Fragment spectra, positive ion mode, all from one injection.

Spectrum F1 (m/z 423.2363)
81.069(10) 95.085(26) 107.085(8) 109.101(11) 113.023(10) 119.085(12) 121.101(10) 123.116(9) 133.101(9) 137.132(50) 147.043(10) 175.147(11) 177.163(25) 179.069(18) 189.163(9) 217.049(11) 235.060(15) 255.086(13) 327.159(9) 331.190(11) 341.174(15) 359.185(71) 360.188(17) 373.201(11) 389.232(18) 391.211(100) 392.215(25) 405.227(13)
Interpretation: Best ion formula, uncertain: C23H35O7+. Estimated probability 0.65. Retention time: 13.5 min.
Peak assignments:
- 81.069 C6H9+
- 95.085 C7H11+
- 107.085 C8H11+
- 109.101 C8H13+
- 113.023 C5H5O3+
- 119.085 C9H11+
- 121.101 C9H13+
- 123.116 C9H15+
- 133.101 C10H13+
- 147.043 C9H7O2+
- 175.147 C13H19+
- 179.069 C10H11O3+
- 189.163 C14H21+
- 217.049 C12H9O4+
- 235.060 C12H11O5+
- 255.086 C12H15O6+
- 327.159 C20H23O4+ loss of C3H12O3
- 331.190 C20H27O4+ loss of C3H8O3
- 341.174 C21H25O4+ loss of C2H10O3
- 359.185 C21H27O5+ loss of C2H8O2
- 373.201 C22H29O5+ loss of CH6O2
- 391.211 C22H31O6+ loss of CH4O
- 405.227 C23H33O6+ loss of H2O

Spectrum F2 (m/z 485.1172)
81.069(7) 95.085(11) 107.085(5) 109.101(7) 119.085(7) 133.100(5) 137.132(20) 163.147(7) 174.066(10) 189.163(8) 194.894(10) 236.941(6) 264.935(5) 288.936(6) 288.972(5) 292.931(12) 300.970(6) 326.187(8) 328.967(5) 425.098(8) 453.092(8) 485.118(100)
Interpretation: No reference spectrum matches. Formula: undetermined. Losses from the precursor: CH4O to 453.092, C2H4O2 to 425.098. Small ions: 119.085 C9H11+, 109.101 C8H13+, 107.085 C8H11+, 81.069 C6H9+. Retention time: 13.3 min.

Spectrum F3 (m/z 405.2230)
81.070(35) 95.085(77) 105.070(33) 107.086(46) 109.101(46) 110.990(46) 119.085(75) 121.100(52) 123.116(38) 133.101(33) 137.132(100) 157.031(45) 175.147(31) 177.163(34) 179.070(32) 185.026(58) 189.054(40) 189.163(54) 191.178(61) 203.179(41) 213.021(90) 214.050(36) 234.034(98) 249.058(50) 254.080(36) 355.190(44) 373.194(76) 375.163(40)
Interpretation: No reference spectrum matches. Formula: undetermined. Losses from the precursor: CH4O to 373.194. Small ions: 133.101 C10H13+, 123.116 C9H15+, 121.100 C9H13+, 109.101 C8H13+, 107.086 C8H11+, 105.070 C8H9+, 95.085 C7H11+, 81.070 C6H9+. Retention time: 13.6 min.

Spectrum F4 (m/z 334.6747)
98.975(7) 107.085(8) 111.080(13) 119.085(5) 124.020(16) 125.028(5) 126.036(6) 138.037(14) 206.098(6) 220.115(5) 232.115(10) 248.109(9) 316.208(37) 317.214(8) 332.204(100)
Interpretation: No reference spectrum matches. Formula: undetermined. Small ions: 119.085 C9H11+, 107.085 C8H11+. Retention time: 13.4 min.

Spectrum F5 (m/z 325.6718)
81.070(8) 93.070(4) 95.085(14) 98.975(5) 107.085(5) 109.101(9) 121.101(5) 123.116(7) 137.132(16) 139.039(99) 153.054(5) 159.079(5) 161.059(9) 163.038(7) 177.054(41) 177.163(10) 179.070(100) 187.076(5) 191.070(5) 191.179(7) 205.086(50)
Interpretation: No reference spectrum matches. Formula: undetermined. Small ions: 123.116 C9H15+, 109.101 C8H13+, 81.070 C6H9+. Retention time: 13.3 min.

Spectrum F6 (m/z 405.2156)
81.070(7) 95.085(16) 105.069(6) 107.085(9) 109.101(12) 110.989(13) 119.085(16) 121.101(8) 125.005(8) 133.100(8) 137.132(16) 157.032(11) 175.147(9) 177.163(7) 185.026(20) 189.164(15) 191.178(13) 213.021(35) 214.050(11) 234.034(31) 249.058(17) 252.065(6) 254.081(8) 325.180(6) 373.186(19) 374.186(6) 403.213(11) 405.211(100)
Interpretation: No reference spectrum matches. Formula: undetermined. Small ions: 121.101 C9H13+, 119.085 C9H11+, 109.101 C8H13+, 107.085 C8H11+, 105.069 C8H9+, 95.085 C7H11+, 81.070 C6H9+. Retention time: 13.5 min.

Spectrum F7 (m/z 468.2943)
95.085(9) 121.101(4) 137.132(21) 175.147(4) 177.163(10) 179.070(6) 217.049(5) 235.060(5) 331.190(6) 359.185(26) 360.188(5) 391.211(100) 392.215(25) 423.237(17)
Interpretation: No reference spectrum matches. Formula: undetermined. Losses from the precursor: C2H7N to 423.237. Small ions: 95.085 C7H11+. Retention time: 13.5 min.

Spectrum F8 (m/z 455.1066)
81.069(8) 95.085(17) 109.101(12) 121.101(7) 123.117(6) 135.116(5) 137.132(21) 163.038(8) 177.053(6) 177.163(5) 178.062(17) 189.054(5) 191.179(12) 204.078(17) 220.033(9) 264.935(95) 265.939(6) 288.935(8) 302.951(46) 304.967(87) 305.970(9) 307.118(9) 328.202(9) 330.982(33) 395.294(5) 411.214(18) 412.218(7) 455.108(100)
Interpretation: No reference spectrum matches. Tentative formulas, best first: C15H24N2O12P+ (89% of fragment height); C20H24O10P+ (85% of fragment height); C22H24BrN4O2+ (85% of fragment height). Small ions: 123.117 C9H15+, 121.101 C9H13+, 109.101 C8H13+, 95.085 C7H11+, 81.069 C6H9+. Retention time: 13.2 min.

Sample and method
Organism: Ircinia (sponge)
Extract: dichloromethane-methanol (1:1)
Method: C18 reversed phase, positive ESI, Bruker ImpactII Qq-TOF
Setting: Solomon Islands
Material: frozen sponge tissue
Dataset: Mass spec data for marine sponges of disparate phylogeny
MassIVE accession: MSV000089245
